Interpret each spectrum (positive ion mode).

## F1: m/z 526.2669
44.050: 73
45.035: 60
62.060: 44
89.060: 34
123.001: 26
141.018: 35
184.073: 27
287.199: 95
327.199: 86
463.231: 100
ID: Small ions: 89.060 C4H9O2+, 62.060 C2H8NO+, 44.050 C2H6N+. No formula scored well. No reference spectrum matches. RT 12.3 min.

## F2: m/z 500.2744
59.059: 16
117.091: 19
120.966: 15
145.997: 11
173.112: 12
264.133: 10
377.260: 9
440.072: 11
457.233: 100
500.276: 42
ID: Likely the lipid LPE 18:2 (C23H44NO7P, [M+Na]+). RT 12.7 min.
Assigned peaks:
  117.091: C6H13O2+
  145.997: C2H6NNaO3P+
  264.133: C9H24NNaO4P+
  457.233: C21H39NaO7P+ (loss of C2H5N)
  500.276: precursor

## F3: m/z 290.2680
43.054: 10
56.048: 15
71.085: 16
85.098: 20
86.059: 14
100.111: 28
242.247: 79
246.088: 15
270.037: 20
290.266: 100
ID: Small ions: 71.085 C5H11+, 43.054 C3H7+. No formula scored well. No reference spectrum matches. RT 14.8 min.

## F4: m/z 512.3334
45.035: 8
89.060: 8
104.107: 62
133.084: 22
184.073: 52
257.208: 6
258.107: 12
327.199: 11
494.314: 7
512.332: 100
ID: Likely formula C24H50NO8P ([M+H]+, ion C24H51NO8P+). This scan alone may not settle the call. RT 12.7 min.
Assigned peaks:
  89.060: C4H9O2+
  104.107: C5H14NO+
  184.073: C5H15NO4P+
  512.332: precursor

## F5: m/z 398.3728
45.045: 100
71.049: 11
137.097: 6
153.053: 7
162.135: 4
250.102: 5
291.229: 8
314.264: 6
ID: Small ions: 137.097 C9H13O+. Formula candidates: C23H48N3O2+ 0.29. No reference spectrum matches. RT 14.4 min.

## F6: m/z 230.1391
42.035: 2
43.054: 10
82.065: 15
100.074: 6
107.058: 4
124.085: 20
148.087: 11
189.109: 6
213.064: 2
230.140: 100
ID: Best ion formula, uncertain: C12H16N5+. The call may need more than this one scan. RT 13.1 min.
Assigned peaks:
  43.054: C3H7+
  82.065: C5H8N+
  148.087: C8H10N3+ (loss of C4H6N2)
  230.140: precursor

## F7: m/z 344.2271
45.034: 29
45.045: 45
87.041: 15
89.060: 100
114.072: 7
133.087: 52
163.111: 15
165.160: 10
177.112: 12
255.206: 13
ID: Small ions: 89.060 C4H9O2+, 45.034 C2H5O+. No formula scored well. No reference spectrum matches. RT 12.2 min.

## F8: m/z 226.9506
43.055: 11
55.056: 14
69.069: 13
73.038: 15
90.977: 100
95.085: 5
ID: No formula scored well. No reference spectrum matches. RT 15.4 min.

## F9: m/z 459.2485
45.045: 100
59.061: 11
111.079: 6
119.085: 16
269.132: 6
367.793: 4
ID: Small ions: 119.085 C9H11+, 59.061 C2H7N2+. Formula candidates: C25H35N2O6+ 0.22. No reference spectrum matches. RT 14.0 min.

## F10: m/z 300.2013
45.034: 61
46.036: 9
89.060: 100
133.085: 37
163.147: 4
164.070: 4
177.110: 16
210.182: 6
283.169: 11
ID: [M+NH4]+ of C12H26O7, probably Hexaethylene glycol, OCCOCCOCCOCCOCCOCCO. RT 12.3 min.
Possible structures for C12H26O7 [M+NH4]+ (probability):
  Hexaethylene glycol, OCCOCCOCCOCCOCCOCCO 0.90
  other 0.10
Assigned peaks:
  45.034: C2H5O+
  89.060: C4H9O2+ from *CCOCCO

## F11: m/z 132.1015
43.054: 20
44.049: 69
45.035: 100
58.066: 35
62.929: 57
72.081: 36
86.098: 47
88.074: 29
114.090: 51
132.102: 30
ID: Ion formula C6H14NO2+; adduct and structure open. This scan alone may not settle the call. RT 11.9 min.

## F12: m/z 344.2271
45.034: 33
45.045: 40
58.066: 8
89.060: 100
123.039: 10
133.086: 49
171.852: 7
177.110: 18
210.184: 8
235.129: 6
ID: Small ions: 133.086 C6H13O3+, 89.060 C4H9O2+, 58.066 C3H8N+, 45.034 C2H5O+. No formula scored well. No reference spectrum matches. RT 14.3 min.

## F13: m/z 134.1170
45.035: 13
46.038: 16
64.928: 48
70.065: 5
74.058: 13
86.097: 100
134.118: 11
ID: Best ion formula, uncertain: C6H16NO2+. The call may need more than this one scan. RT 14.0 min.
Assigned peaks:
  70.065: C4H8N+ (loss of C2H8O2)
  86.097: C5H12N+ (loss of CH4O2)
  134.118: precursor

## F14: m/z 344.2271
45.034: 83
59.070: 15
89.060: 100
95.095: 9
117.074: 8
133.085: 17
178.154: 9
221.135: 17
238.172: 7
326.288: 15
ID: Best structure, with high confidence: heptaethylene glycol, OCCOCCOCCOCCOCCOCCOCCO (C14H30O8, [M+NH4]+). Class: Organooxygen compounds. This scan alone may not settle the call. RT 11.7 min.
Possible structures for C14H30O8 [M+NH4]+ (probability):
  heptaethylene glycol, OCCOCCOCCOCCOCCOCCOCCO 0.91
  other 0.09
Assigned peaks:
  45.034: C2H5O+
  89.060: C4H9O2+ from *CCOCCO

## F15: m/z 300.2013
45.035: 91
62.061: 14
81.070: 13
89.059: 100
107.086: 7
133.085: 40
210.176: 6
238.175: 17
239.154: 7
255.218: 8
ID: [M+NH4]+ of C12H26O7, probably Hexaethylene glycol, OCCOCCOCCOCCOCCOCCO. RT 12.9 min.
Possible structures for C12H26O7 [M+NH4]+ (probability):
  Hexaethylene glycol, OCCOCCOCCOCCOCCOCCO 0.88
  other 0.12
Assigned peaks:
  81.070: C6H9+
  89.059: C4H9O2+ from *CCOCCO
  107.086: C8H11+
  133.085: C6H13O3+ from *CCOCCOCCO

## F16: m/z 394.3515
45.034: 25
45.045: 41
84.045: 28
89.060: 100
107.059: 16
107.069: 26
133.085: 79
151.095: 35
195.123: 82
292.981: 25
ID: Small ions: 107.069 C4H11O3+, 89.060 C4H9O2+, 84.045 C4H6NO+, 45.034 C2H5O+. No formula scored well. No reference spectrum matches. RT 13.8 min.

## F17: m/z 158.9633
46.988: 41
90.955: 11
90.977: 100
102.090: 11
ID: Likely inorganic or metal-containing ion. RT 15.0 min.

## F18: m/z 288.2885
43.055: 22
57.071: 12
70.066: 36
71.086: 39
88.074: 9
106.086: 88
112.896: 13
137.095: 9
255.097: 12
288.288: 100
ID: Ion formula C17H38NO2+; adduct and structure open. RT 12.1 min.
Possible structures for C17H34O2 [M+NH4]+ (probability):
  Methyl hexadecanoate, CCCCCCCCCCCCCCCC(=O)OC 0.23
  FA 17:0, CCCCCCCCCCCCCCCCC(=O)O 0.07
  other 0.70
Assigned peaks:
  43.055: C3H7+
  57.071: C4H9+
  70.066: C4H8N+
  71.086: C5H11+
  106.086: C4H12NO2+
  288.288: precursor

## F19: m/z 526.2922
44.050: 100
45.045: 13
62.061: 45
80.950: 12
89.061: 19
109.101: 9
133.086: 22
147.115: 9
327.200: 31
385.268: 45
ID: Small ions: 133.086 C6H13O3+, 109.101 C8H13+, 89.061 C4H9O2+, 62.061 C2H8NO+, 44.050 C2H6N+. No formula scored well. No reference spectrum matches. RT 12.3 min.

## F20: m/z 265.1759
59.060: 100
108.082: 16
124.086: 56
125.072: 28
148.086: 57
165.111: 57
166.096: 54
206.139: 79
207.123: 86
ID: Small ions: 59.060 C2H7N2+. Formula candidates: C12H21N6O+ 0.20. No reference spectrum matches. RT 12.1 min.

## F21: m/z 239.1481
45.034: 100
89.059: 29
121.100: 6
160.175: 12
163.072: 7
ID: Tentatively pentaethylene glycol, OCCOCCOCCOCCOCCO (C10H22O6, [M+H]+). The call may need more than this one scan. RT 15.4 min.
Possible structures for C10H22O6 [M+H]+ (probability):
  pentaethylene glycol, OCCOCCOCCOCCOCCO 0.56
  other 0.44
Assigned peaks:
  45.034: C2H5O+
  89.059: C4H9O2+

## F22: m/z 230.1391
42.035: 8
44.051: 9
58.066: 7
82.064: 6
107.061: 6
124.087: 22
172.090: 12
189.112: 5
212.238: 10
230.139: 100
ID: Ion formula C12H16N5+; adduct and structure open. Class: Diazines. This scan alone may not settle the call. RT 14.8 min.
Assigned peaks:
  42.035: C2H4N+
  58.066: C3H8N+
  82.064: C5H8N+
  107.061: C6H7N2+
  124.087: C6H10N3+
  230.139: precursor

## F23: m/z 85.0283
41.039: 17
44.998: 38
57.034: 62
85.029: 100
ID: Best ion formula, uncertain: C4H5O2+. May be an in-source fragment. RT 13.6 min.
Assigned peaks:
  41.039: C3H5+ (loss of CO2)
  44.998: CHO2+ (loss of C3H4)
  57.034: C3H5O+ (loss of CO)
  85.029: precursor

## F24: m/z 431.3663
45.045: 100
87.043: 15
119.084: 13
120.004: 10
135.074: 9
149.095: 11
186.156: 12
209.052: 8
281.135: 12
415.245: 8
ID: Small ions: 87.043 C4H7O2+. No formula scored well. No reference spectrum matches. RT 14.0 min.

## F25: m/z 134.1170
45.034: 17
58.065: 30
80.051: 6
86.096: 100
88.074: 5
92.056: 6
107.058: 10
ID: Likely formula C6H15NO2 ([M+H]+, ion C6H16NO2+). RT 11.9 min.
Assigned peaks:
  45.034: C2H5O+ (loss of C4H11NO)
  58.065: C3H8N+ (loss of C3H8O2)
  86.096: C5H12N+ (loss of CH4O2)

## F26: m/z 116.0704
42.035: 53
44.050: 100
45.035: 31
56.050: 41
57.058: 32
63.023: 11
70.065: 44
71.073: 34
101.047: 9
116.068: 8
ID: Ion formula C5H10NO2+; adduct and structure open. RT 14.7 min.

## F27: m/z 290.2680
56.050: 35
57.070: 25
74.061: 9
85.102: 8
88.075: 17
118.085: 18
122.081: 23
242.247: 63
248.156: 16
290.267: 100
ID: Likely formula C16H35NO3 ([M+H]+, ion C16H36NO3+). Class: Organonitrogen compounds. RT 13.6 min.
Possible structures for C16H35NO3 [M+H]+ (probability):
  N,N-bis(2-hydroxyethyl)dodecan-1-amine oxide, CCCCCCCCCCCC[N+]([O-])(CCO)CCO 0.49
  other 0.51
Assigned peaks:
  56.050: C3H6N+
  57.070: C4H9+
  85.102: C6H13+
  88.075: C4H10NO+
  118.085: C5H12NO2+
  122.081: C4H12NO3+
  242.247: C15H32NO+ (loss of CH4O2)
  290.267: precursor

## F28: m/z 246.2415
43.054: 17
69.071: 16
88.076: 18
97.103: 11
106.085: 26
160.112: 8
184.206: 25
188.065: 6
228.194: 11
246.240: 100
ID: Formula candidates: C14H32NO2+ 0.73. Under C14H32NO2+: fragment formulas: 184.206 C12H26N+, 106.085 C4H12NO2+, 88.076 C4H10NO+, 43.054 C3H7+. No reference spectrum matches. RT 13.8 min.

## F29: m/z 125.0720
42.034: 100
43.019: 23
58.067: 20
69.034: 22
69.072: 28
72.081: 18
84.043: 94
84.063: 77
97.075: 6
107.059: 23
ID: Small ions: 97.075 C5H9N2+, 69.034 C4H5O+, 42.034 C2H4N+. No formula scored well. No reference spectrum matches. RT 14.4 min.

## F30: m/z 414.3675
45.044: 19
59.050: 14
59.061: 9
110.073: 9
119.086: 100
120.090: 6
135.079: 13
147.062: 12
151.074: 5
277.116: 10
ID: Small ions: 119.086 C9H11+, 59.061 C2H7N2+, 59.050 C3H7O+. Formula candidates: C23H48N3O3+ 0.12. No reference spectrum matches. RT 12.3 min.

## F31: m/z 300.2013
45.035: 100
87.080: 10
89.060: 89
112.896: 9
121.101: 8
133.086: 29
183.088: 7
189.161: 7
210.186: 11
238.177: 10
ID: Ion formula C12H30NO7+; adduct and structure open. RT 11.8 min.
Assigned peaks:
  87.080: C5H11O+
  89.060: C4H9O2+
  121.101: C9H13+
  133.086: C6H13O3+

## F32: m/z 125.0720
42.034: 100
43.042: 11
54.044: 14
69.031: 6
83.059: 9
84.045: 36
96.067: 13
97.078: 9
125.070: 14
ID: Best ion formula, uncertain: C6H9N2O+. RT 12.7 min.
Assigned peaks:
  42.034: C2H4N+ (loss of C4H5NO)
  84.045: C4H6NO+ (loss of C2H3N)
  125.070: precursor

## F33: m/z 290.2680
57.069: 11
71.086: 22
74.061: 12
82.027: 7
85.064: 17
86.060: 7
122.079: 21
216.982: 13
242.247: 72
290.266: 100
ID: Formula candidates: C16H36NO3+ 0.52. Under C16H36NO3+: fragment formulas: 242.247 C15H32NO+, 86.060 C4H8NO+, 85.064 C5H9O+, 74.061 C3H8NO+, 71.086 C5H11+, 57.069 C4H9+. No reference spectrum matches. RT 12.1 min.

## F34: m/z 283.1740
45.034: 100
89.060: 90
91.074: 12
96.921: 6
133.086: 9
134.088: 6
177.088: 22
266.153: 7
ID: Formula candidates: C12H27O7+ 0.75. Top candidate: [M+H]+ of C12H26O7. Under C12H27O7+: assigned ions: 133.086 C6H13O3+, 89.060 C4H9O2+, 45.034 C2H5O+. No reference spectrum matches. RT 13.7 min.

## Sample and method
Organism or sample type: Homo sapiens
MS platform: 6545 Q-TOF LC/MS
Title: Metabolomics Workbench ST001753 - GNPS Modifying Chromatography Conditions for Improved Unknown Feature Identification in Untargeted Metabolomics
